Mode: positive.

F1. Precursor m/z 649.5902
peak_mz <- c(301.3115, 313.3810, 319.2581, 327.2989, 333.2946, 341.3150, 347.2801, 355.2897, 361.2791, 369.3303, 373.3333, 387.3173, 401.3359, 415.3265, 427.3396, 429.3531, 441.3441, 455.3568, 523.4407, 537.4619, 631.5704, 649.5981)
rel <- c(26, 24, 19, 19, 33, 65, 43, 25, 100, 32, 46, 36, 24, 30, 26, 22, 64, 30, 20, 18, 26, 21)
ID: Tentative composition C45H77O2+. A better scan would help confirm this. Some main peaks are unassigned, so the spectrum may be mixed. Retention 28.4 min.

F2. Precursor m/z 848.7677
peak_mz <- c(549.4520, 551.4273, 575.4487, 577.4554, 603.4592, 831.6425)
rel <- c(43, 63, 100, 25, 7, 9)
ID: Ion formula C53H102NO6+; adduct and structure open. A better scan would help confirm this. Some main peaks are unassigned, so the spectrum may be mixed. Retention 27.7 min.

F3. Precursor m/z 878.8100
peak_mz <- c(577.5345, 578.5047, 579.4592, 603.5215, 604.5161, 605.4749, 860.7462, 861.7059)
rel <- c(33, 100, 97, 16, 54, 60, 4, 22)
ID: Tentative composition C55H106NO6+. What was isolated is the M+2 isotope of that ion. Retention 28.0 min.

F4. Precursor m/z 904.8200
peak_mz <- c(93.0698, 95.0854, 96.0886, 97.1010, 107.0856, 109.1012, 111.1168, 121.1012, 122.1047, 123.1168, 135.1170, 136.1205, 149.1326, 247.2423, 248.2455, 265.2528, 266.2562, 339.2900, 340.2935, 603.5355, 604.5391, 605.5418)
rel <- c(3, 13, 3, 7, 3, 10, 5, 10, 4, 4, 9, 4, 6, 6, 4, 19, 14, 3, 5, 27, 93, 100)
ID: Tentative composition C57H108NO6+. What was isolated is the M+2 isotope of that ion. Retention 28.0 min.

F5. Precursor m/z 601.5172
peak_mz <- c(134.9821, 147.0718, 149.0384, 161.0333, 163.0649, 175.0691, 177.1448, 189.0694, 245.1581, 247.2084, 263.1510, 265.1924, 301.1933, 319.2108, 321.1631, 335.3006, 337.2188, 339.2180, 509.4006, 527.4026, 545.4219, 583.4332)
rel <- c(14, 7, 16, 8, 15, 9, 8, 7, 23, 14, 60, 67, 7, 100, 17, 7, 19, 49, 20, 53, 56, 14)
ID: Tentative composition C39H69O4+. A better scan would help confirm this. Some main peaks are unassigned, so the spectrum may be mixed. Retention 27.7 min.

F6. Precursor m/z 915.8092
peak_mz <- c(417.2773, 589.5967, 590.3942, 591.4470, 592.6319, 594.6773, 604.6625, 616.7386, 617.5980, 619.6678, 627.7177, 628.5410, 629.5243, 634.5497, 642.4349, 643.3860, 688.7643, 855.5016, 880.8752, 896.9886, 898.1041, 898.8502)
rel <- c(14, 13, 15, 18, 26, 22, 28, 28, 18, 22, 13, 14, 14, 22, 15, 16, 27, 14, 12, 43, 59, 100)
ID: Tentative composition C57H107N2O6+. This ion alone may not settle the call. Retention 27.6 min.

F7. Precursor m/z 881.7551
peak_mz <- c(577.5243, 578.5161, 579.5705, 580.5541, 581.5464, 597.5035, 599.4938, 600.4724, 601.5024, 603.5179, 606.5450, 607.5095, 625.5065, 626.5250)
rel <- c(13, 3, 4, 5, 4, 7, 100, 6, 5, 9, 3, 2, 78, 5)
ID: Ion formula C55H102NaO6+; adduct and structure open. A better scan would help confirm this. Some main peaks are unassigned, so the spectrum may be mixed. Retention 28.1 min.

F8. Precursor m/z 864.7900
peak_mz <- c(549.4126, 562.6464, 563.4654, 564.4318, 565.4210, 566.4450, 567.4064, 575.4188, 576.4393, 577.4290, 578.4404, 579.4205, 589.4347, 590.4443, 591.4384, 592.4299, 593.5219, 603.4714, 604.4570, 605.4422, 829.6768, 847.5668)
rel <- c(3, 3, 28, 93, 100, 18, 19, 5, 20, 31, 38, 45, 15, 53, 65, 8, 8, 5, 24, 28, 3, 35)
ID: Tentative composition C54H104NO6+. What was isolated is the M+2 isotope of that ion. Retention 27.9 min.

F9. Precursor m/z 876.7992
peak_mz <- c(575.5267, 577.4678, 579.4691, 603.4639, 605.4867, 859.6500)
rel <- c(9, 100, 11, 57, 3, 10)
ion <- c(NA, "C35H63NO5+•", NA, NA, NA, NA)
ID: Tentative composition C55H106NO6+. (p = 0.73). Retention 28.4 min.

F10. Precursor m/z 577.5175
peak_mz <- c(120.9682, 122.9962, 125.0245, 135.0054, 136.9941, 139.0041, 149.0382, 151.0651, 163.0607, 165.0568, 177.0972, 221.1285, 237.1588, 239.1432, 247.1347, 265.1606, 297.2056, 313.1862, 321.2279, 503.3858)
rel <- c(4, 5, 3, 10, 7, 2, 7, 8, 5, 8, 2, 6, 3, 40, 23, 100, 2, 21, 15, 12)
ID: Ion formula C37H69O4+; adduct and structure open. A better scan would help confirm this. Retention 28.1 min.

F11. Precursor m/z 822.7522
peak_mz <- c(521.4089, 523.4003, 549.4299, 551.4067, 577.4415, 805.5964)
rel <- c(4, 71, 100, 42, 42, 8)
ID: Ion formula C51H100NO6+; adduct and structure open. A better scan would help confirm this. Some main peaks are unassigned, so the spectrum may be mixed. Retention 27.7 min.

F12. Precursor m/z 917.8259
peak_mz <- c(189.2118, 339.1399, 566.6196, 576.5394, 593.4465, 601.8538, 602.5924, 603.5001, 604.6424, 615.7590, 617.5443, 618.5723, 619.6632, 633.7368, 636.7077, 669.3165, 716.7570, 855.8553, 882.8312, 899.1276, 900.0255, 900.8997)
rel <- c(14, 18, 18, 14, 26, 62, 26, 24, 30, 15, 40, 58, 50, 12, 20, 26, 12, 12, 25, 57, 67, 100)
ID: Tentative composition C57H109N2O6+. A better scan would help confirm this. Some main peaks are unassigned, so the spectrum may be mixed. Retention 28.1 min.

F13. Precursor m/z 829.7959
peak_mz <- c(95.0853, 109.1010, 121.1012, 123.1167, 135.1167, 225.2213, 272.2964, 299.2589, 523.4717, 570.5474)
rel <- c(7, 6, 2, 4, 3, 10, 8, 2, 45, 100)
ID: Low-mass fragments fit 109.1010 C8H13+, 95.0853 C7H11+. No formula scored well. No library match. Retention 27.7 min.

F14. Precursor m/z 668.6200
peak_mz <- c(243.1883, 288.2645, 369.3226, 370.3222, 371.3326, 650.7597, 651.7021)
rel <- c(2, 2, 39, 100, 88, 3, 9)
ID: Tentative composition C41H82NO5+. A better scan would help confirm this. Some main peaks are unassigned, so the spectrum may be mixed. Retention 28.3 min.

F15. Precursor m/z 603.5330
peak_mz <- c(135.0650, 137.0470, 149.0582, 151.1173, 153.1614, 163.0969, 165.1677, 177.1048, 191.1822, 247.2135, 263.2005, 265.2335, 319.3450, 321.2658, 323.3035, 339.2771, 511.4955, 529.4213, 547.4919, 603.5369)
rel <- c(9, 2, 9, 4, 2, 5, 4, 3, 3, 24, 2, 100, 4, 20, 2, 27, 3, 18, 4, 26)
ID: Tentative composition C39H71O4+. A better scan would help confirm this. Some main peaks are unassigned, so the spectrum may be mixed. Retention 28.1 min.

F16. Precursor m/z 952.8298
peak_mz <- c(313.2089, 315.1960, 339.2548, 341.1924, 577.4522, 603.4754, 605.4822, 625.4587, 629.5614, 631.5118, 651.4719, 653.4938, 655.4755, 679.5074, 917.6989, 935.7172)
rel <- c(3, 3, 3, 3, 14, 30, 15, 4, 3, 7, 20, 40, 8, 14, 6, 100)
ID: Tentative composition C61H110NO6+. Some main peaks are unassigned, so the spectrum may be mixed. Retention 27.9 min.

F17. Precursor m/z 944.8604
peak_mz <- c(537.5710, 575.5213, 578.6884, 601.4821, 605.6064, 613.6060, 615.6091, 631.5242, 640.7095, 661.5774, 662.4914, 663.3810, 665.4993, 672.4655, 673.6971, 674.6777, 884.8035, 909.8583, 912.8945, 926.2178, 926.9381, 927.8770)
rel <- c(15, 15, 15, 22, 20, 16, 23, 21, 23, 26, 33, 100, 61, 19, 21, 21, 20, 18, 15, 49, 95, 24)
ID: Tentative composition C60H114NO6+. Retention 27.7 min.

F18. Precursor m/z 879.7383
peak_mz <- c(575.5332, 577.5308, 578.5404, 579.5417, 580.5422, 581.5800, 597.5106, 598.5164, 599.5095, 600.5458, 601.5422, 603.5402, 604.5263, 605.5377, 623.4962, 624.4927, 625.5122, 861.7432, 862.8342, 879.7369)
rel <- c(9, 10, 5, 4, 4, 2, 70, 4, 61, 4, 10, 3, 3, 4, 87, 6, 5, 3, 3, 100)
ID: Ion formula C55H100NaO6+; adduct and structure open. A better scan would help confirm this. Retention 27.7 min.

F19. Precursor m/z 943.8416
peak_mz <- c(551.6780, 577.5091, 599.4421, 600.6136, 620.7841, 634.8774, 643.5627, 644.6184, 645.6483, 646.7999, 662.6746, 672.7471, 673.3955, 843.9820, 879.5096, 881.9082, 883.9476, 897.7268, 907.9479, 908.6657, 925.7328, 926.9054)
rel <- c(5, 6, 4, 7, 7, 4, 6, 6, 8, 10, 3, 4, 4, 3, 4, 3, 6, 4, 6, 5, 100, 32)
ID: Tentative composition C59H111N2O6+. This ion alone may not settle the call. Some main peaks are unassigned, so the spectrum may be mixed. Retention 28.1 min.

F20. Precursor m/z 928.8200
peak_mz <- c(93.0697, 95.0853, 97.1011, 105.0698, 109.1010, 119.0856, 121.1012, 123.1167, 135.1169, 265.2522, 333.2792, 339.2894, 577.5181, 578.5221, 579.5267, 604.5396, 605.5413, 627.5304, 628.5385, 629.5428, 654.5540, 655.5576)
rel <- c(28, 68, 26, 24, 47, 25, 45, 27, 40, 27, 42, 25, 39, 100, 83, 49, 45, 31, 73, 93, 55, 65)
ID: Ion formula C59H108NO6+; adduct and structure open. What was isolated is the M+2 isotope of that ion. Retention 27.9 min.

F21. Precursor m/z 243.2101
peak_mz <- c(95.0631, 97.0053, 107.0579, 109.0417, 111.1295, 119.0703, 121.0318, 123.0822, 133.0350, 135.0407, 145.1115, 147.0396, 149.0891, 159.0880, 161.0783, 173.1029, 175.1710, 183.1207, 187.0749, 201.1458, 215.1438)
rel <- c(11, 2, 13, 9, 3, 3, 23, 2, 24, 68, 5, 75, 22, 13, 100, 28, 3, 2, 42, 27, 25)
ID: Ion formula C18H27+; adduct and structure open. A better scan would help confirm this. Some main peaks are unassigned, so the spectrum may be mixed. Retention 28.4 min.

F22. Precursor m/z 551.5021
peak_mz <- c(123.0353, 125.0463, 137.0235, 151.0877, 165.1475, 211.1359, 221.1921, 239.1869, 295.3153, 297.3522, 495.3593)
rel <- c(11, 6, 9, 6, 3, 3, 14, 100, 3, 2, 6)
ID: Ion formula C35H67O4+; adduct and structure open. A better scan would help confirm this. Some main peaks are unassigned, so the spectrum may be mixed. Retention 28.1 min.

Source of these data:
Mass spectrometer: LTQ Velos ETD
Sample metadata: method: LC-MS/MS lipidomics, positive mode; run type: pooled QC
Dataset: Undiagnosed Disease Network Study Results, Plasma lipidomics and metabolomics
